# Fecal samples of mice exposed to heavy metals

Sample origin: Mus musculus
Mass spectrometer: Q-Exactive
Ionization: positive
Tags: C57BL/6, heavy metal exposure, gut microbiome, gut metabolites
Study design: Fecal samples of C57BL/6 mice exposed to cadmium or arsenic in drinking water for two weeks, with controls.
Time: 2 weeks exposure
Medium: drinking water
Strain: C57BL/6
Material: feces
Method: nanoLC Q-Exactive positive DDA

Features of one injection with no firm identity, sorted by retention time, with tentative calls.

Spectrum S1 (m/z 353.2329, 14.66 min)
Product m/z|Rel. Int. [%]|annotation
62.0612|25|
69.0709|40|C5H9+
81.0707|60|C6H9+
83.0867|25|C6H11+
93.0704|41|C7H9+
95.0861|68|C7H11+
97.0657|29|C6H9O+
105.0708|28|C8H9+
107.0859|46|C8H11+
109.0653|60|C7H9O+
109.1015|56|C8H13+
111.0808|34|C7H11O+
119.0860|40|C9H11+
121.1017|58|C9H13+
123.0809|74|C8H11O+
123.1174|65|C9H15+
125.0966|35|C8H13O+
127.0758|100|C7H11O2+
133.1019|35|C10H13+
137.0971|26|C9H13O+
139.0764|25|C8H11O2+
139.1120|58|C9H15O+
147.1174|30|C11H15+
149.1333|25|C11H17+
151.0764|25|C9H11O2+
151.1127|25|C10H15O+
153.0920|26|C9H13O2+
157.1013|44|C12H13+
159.1174|32|C12H15+
169.0870|26|C9H13O3+
289.2180|26|C19H29O2+ (CH2O2 + H2O lost)
299.2008|34|C20H27O2+ (3 H2O lost)
317.2097|37|
318.2441|27|
335.2261|52|
336.2545|72|
Annotation?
C20H33O5+; most likely C20H32O5 as [M+H]+. No structure assigned. Estimated probability 0.73.

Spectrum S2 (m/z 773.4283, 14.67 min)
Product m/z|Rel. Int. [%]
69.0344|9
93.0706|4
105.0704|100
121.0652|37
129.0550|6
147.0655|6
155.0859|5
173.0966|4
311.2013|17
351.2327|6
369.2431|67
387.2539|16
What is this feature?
Low-mass fragments fit 105.0704 C8H9+, 69.0344 C4H5O+.

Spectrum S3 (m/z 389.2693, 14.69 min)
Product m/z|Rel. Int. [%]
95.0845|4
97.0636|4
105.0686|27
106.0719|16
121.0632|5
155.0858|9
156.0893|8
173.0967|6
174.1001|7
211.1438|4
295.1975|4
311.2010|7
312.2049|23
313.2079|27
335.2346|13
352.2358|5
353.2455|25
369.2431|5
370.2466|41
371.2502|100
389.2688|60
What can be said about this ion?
Composition C24H37O4+; not identified further. This scan alone may not settle the call.

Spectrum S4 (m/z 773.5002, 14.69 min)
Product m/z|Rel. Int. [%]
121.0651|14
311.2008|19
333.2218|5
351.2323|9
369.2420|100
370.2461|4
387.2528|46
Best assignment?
Best ion formula, uncertain: C48H69O8+.

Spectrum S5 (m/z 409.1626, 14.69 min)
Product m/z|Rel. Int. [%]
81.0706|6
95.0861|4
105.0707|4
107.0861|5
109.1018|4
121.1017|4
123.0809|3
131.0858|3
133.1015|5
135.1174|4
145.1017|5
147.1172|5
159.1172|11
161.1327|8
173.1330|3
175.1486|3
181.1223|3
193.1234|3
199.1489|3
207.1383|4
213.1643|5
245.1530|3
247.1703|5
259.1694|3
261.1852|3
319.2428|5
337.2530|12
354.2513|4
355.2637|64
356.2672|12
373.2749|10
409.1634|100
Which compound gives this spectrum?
Best ion formula, uncertain: C22H26NaO6+.

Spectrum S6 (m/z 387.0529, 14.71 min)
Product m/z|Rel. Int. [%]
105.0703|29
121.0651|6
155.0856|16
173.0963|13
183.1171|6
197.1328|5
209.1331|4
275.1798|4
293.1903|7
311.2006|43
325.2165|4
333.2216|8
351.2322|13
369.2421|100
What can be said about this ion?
Low-mass fragments fit 155.0856 C12H11+, 105.0703 C8H9+.

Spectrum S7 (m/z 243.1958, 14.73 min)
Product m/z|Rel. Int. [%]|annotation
55.0553|19|C4H7+
57.0709|12|C4H9+
67.0552|32|C5H7+
69.0708|41|C5H9+
71.0501|16|C4H7O+
71.0864|11|C5H11+
81.0707|56|C6H9+
83.0863|48|C6H11+
85.0655|20|C5H9O+
91.0550|14|C7H7+
93.0706|28|C7H9+
95.0862|70|C7H11+
97.0655|25|C6H9O+
97.1019|56|C7H13+
99.0811|14|C6H11O+
105.0704|14|C8H9+
107.0861|48|C8H11+
109.1018|62|C8H13+
111.0812|18|C7H11O+
111.1175|16|C8H15+
119.0860|31|C9H11+
121.1018|45|C9H13+
123.1174|50|C9H15+
125.0965|19|C8H13O+
127.1122|19|C8H15O+
133.1017|46|C10H13+
135.1176|13|
137.0964|14|
147.1172|32|C11H15+ (C3H12O3 lost)
149.1329|13|C11H17+ (C3H10O3 lost)
151.1122|11|
161.1333|16|C12H17+ (C2H10O3 lost)
165.1642|12|C12H21+ (C2H6O3 lost)
189.1644|100|C14H21+ (3 H2O lost)
207.1749|29|C14H23O+ (2 H2O lost)
225.1857|12|C14H25O2+ (H2O lost)
Annotation?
C14H27O3+; most likely C14H26O3 as [M+H]+. No structure assigned. This scan alone may not settle the call. Estimated probability 0.87.

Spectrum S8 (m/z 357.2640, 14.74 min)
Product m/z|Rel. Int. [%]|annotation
81.0707|70|C6H9+
83.0863|19|C6H11+
93.0705|26|C7H9+
95.0862|59|C7H11+
105.0704|22|C8H9+
107.0861|43|C8H11+
109.1017|49|C8H13+
119.0860|29|C9H11+
121.1016|47|C9H13+
123.1174|27|C9H15+
133.1015|35|C10H13+
135.1172|100|C10H15+
137.1328|22|C10H17+
147.1172|67|C11H15+
149.1329|53|C11H17+
161.1329|85|C12H17+
163.1486|27|C12H19+
175.1487|55|C13H19+
181.1227|25|C11H17O2+
189.1644|43|C14H21+
195.1385|29|C12H19O2+
201.1644|57|
203.1800|27|
207.1386|23|
215.1801|52|
221.1541|47|
229.1955|19|C17H25+
235.1695|20|
243.2113|28|C18H27+
247.1699|48|
257.2273|20|C19H29+
261.1858|25|C17H25O2+ (C3H12O3 lost)
275.2014|47|C18H27O2+ (C2H10O3 lost)
303.2322|20|C20H31O2+ (3 H2O lost)
321.2512|19|
339.2696|23|
What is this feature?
Best ion formula, uncertain: C20H37O5+. Estimated probability 0.56.
